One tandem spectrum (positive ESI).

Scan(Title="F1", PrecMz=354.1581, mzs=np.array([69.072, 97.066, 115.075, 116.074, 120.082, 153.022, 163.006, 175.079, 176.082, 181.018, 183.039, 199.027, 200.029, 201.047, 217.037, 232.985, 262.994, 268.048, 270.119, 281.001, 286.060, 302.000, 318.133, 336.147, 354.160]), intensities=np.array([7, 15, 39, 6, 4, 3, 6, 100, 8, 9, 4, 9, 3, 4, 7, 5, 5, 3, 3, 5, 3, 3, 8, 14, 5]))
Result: Precursor loses H2O to 336.147. Tentative composition C14H28NO7S+. This scan alone may not settle the call. RT = 2.2 min

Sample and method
Organism: Homo sapiens
Acquired on: impact
Preparation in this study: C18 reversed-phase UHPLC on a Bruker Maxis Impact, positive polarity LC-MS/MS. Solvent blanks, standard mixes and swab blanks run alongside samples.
This injection: clinical group: non-type 1 diabetes; method: C18 RP-UHPLC, positive mode, Bruker Maxis Impact; material: Urine
Title: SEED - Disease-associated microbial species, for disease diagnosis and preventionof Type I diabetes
